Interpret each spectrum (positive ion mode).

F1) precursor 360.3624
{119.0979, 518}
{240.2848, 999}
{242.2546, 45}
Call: Best ion formula, uncertain: C25H46N+. Some main peaks are unassigned, so the spectrum may be mixed. It comes off at 499 s.

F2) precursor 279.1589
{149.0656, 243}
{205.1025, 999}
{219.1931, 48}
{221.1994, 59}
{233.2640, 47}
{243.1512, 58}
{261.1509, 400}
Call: Best ion formula, uncertain: C16H23O4+. It comes off at 499 s.

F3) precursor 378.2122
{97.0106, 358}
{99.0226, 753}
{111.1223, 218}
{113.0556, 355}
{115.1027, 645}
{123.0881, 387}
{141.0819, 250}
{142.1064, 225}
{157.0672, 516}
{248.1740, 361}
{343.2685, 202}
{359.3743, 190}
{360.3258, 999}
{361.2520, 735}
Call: Not annotated. It comes off at 500 s.

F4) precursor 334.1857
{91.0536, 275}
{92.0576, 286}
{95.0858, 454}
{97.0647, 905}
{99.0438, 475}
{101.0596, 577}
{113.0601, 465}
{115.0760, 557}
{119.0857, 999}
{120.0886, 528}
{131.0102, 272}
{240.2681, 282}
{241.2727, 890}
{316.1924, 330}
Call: By mass alone: 119.0857 C9H11+, 115.0760 C6H11O2+, 113.0601 C6H9O2+, 101.0596 C5H9O2+, 99.0438 C5H7O2+, 97.0647 C6H9O+, 95.0858 C7H11+. It comes off at 502 s.

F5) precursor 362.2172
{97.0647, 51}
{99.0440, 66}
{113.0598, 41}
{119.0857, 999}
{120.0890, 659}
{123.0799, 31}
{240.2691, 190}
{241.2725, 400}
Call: Best ion formula, uncertain: C17H32NO7+. The call may need more than this one scan. It comes off at 505 s.

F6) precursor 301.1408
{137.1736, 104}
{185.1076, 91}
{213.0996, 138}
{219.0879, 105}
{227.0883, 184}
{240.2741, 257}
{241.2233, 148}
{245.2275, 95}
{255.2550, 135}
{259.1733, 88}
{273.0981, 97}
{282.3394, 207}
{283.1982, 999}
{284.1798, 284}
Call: Ion formula C16H22NaO4+; adduct and structure open. Another ion of the same compound would help confirm this. Some main peaks are unassigned, so the spectrum may be mixed. It comes off at 507 s.

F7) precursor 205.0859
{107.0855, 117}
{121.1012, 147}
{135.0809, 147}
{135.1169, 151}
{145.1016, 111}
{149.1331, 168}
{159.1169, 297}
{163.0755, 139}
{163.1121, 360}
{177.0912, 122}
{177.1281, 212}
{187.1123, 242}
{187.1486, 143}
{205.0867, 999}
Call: Best ion formula, uncertain: C12H13O3+. This scan alone may not settle the call. It comes off at 508 s.

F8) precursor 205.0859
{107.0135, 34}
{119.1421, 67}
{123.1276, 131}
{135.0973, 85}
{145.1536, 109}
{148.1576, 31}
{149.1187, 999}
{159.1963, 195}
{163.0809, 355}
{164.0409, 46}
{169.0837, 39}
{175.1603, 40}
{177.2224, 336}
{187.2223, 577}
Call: Best ion formula, uncertain: C12H13O3+. This scan alone may not settle the call. Some main peaks are unassigned, so the spectrum may be mixed. It comes off at 509 s.

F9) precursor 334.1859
{91.0541, 502} <C7H7+>
{97.0649, 999} <C6H9O+>
{99.0438, 619} <C5H7O2+>
{101.0596, 483} <C5H9O2+>
{113.0601, 425} <C6H9O2+>
{115.0753, 572} <C6H11O2+>
{119.0855, 929} <C9H11+>
{120.0892, 673}
{131.0709, 360} <C6H11O3+>
{157.0850, 422}
{169.0853, 494} <C9H13O3+>
{240.2681, 562}
{241.2728, 905}
{316.1903, 360}
Call: Best ion formula, uncertain: C15H28NO7+. The call may need more than this one scan. Confidence 0.79. It comes off at 511 s.

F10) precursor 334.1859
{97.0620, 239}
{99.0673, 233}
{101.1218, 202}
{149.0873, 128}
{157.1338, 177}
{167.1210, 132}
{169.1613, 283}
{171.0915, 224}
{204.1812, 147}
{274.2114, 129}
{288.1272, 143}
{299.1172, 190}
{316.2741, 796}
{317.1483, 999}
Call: By mass alone: 171.0915 C11H11N2+, 157.1338 C8H17N2O+. It comes off at 511 s.

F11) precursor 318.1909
{95.0852, 55} <C7H11+>
{97.0647, 397} <C6H9O+>
{99.0440, 999} <C5H7O2+>
{101.0597, 133} <C5H9O2+>
{109.0651, 45} <C7H9O+>
{109.1016, 49} <C8H13+>
{111.0440, 53} <C6H7O2+>
{113.0598, 99} <C6H9O2+>
{115.0754, 329} <C6H11O2+>
{123.0807, 96} <C8H11O+>
{125.0598, 47} <C7H9O2+>
{141.0916, 52} <C8H13O2+>
{145.0502, 56} <C6H9O4+>
{157.0861, 441} <C8H13O3+>
Call: Likely formula C15H24O6 ([M+NH4]+, ion C15H28NO6+). Confidence 0.87. It comes off at 513 s.
Structure candidates for C15H24O6 [M+NH4]+, most likely first: CC=COC1C(C2COC(C)(C)O2)OC2OC(C)(C)OC21: 0.11; other: 0.89

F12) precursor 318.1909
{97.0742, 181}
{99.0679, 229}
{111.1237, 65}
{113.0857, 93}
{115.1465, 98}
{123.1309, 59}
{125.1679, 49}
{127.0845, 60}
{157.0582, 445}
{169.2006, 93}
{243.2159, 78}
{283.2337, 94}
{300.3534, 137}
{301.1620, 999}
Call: Ion formula C15H28NO6+; adduct and structure open. This scan alone may not settle the call. It comes off at 514 s.

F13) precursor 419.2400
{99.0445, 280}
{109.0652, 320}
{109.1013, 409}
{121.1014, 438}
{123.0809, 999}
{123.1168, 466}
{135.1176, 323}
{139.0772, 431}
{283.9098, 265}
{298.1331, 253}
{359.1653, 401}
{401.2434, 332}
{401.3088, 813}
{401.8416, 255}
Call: Best ion formula, uncertain: C22H36NaO6+. It comes off at 515 s.

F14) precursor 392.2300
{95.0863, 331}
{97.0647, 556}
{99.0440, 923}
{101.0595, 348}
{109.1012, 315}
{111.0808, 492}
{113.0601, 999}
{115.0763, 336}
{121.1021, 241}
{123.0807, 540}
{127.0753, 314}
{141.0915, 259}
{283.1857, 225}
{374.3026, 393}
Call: By mass alone: 141.0915 C8H13O2+, 127.0753 C7H11O2+, 123.0807 C8H11O+, 113.0601 C6H9O2+, 111.0808 C7H11O+, 109.1012 C8H13+, 101.0595 C5H9O2+, 99.0440 C5H7O2+, 97.0647 C6H9O+. It comes off at 516 s.

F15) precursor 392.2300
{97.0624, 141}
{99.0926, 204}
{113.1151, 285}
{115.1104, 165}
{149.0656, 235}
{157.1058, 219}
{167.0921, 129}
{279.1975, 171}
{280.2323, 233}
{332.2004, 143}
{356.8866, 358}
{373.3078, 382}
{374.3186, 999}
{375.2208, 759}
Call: Not annotated. It comes off at 517 s.

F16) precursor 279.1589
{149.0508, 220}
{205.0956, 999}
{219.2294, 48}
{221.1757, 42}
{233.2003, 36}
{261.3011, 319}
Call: Ion formula C16H23O4+; adduct and structure open. This scan alone may not settle the call. Some main peaks are unassigned, so the spectrum may be mixed. It comes off at 519 s.

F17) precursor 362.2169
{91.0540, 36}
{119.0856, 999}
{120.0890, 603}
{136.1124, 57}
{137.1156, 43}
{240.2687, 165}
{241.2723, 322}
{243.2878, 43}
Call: By mass alone: 136.1124 C9H14N+, 119.0856 C9H11+. It comes off at 519 s.

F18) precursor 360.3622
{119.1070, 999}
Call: Best ion formula, uncertain: C25H46N+. Some main peaks are unassigned, so the spectrum may be mixed. It comes off at 522 s.

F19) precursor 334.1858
{91.0539, 342} <C7H7+>
{95.0856, 372} <C7H11+>
{97.0646, 833} <C6H9O+>
{99.0439, 769} <C5H7O2+>
{101.0599, 526} <C5H9O2+>
{109.0649, 347} <C7H9O+>
{113.0598, 717} <C6H9O2+>
{115.0750, 645} <C6H11O2+>
{119.0855, 999} <C9H11+>
{120.0892, 453}
{123.0804, 377} <C8H11O+>
{169.0859, 522} <C9H13O3+>
{241.2726, 501}
{316.1903, 575}
Call: Best ion formula, uncertain: C15H28NO7+. The call may need more than this one scan. Confidence 0.81. It comes off at 522 s.

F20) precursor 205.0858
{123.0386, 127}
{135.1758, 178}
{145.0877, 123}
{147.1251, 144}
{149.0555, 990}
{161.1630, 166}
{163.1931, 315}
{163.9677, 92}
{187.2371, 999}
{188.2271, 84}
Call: Best ion formula, uncertain: C12H13O3+. This scan alone may not settle the call. Some main peaks are unassigned, so the spectrum may be mixed. It comes off at 523 s.

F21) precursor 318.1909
{95.0852, 68} <C7H11+>
{97.0647, 398} <C6H9O+>
{99.0440, 999} <C5H7O2+>
{101.0597, 141} <C5H9O2+>
{109.1008, 47} <C8H13+>
{111.0443, 56} <C6H7O2+>
{113.0596, 66} <C6H9O2+>
{115.0754, 337} <C6H11O2+>
{123.0802, 94} <C8H11O+>
{125.0603, 50} <C7H9O2+>
{137.0964, 49} <C9H13O+>
{141.0913, 88} <C8H13O2+>
{157.0861, 389} <C8H13O3+>
{169.0872, 50}
Call: Likely formula C15H24O6 ([M+NH4]+, ion C15H28NO6+). Confidence 0.88. It comes off at 525 s.
Structure candidates for C15H24O6 [M+NH4]+, most likely first: CC=COC1C(C2COC(C)(C)O2)OC2OC(C)(C)OC21: 0.11; other: 0.89

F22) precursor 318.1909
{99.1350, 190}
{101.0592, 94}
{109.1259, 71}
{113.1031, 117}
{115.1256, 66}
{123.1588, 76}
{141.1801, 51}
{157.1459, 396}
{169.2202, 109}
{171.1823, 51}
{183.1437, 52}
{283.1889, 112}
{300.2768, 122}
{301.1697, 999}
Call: Ion formula C15H28NO6+; adduct and structure open. This scan alone may not settle the call. Some main peaks are unassigned, so the spectrum may be mixed. It comes off at 527 s.

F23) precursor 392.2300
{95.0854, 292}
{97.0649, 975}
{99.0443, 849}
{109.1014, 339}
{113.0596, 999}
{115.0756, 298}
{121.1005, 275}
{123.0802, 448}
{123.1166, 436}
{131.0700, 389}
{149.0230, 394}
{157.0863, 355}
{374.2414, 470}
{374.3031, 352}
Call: By mass alone: 157.0863 C8H13O3+, 123.1166 C9H15+, 115.0756 C6H11O2+, 113.0596 C6H9O2+, 109.1014 C8H13+, 99.0443 C5H7O2+, 97.0649 C6H9O+, 95.0854 C7H11+. It comes off at 527 s.

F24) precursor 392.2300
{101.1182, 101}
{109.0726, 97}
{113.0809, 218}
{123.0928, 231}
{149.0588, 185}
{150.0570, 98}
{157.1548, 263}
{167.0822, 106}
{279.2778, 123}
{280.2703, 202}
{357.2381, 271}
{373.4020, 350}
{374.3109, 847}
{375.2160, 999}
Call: By mass alone: 167.0822 C8H11N2O2+. It comes off at 528 s.

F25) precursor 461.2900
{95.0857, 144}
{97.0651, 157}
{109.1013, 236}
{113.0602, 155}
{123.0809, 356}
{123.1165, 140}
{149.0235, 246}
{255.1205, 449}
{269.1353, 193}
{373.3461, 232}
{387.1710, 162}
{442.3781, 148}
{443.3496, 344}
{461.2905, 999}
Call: By mass alone: 123.1165 C9H15+, 123.0809 C8H11O+, 113.0602 C6H9O2+, 109.1013 C8H13+, 97.0651 C6H9O+, 95.0857 C7H11+. It comes off at 528 s.

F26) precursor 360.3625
{119.0857, 768} <C9H11+>
{240.2691, 224} <C16H34N+>
{242.2846, 40} <C16H36N+>
{360.3630, 999} <C25H46N+ precursor>
Call: [M]+ of C25H46N; a weak lead is (4-ethylphenyl)methyl-dimethyl-tetradecylazanium, CCCCCCCCCCCCCC[N+](C)(C)Cc1ccc(CC)cc1 or something close to it. Likely class: Benzene and substituted derivatives. Confidence 0.62. It comes off at 531 s.
Structure candidates for C25H46N [M]+, most likely first: (4-ethylphenyl)methyl-dimethyl-tetradecylazanium, CCCCCCCCCCCCCC[N+](C)(C)Cc1ccc(CC)cc1: 0.62; other: 0.38

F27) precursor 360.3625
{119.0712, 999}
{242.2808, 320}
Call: Ion formula C25H46N+; adduct and structure open. This scan alone may not settle the call. Some main peaks are unassigned, so the spectrum may be mixed. It comes off at 531 s.

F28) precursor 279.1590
{95.0854, 65} <C7H11+>
{109.1008, 56} <C8H13+>
{121.1011, 59} <C9H13+>
{123.1171, 61} <C9H15+>
{137.0965, 119} <C9H13O+>
{139.1125, 60} <C9H15O+>
{149.0237, 999} <C8H5O3+>
{149.1324, 46} <C11H17+>
{221.1131, 43}
{243.1381, 50} <C16H19O2+ loss of 2 H2O>
{261.1510, 54}
{261.1858, 80}
{261.2203, 76}
{279.1571, 518} <C16H23O4+ precursor>
Call: Likely formula C16H22O4 ([M+H]+, ion C16H23O4+). Confidence 1.00. It comes off at 531 s.
Structure candidates for C16H22O4 [M+H]+, most likely first: Dibutyl phthalate, CCCCOC(=O)c1ccccc1C(=O)OCCCC: 0.20; Octyl hydrogen phthalate, CCCCCCCCOC(=O)c1ccccc1C(=O)O: 0.07; MEHP, CCCCC(CC)COC(=O)c1ccccc1C(=O)O: 0.06; Diisobutyl phthalate, CC(C)COC(=O)c1ccccc1C(=O)OCC(C)C: 0.05; 2-octan-2-yloxycarbonylbenzoic acid, CCCCCCC(C)OC(=O)c1ccccc1C(=O)O: 0.03; other: 0.59

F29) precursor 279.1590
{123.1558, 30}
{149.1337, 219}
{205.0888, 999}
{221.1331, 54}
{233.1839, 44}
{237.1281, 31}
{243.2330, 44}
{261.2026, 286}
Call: Ion formula C16H23O4+; adduct and structure open. This scan alone may not settle the call. Some main peaks are unassigned, so the spectrum may be mixed. It comes off at 532 s.

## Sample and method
Source: Homo sapiens
MS platform: LTQ Orbitrap Velos
Extract: chloroform/methanol lipid phase (MPLEx)
Treatment: Ebola virus infection
Method: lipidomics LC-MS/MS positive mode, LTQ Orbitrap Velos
Time: 24 h
Material: hepatocarcinoma cell line cells
Data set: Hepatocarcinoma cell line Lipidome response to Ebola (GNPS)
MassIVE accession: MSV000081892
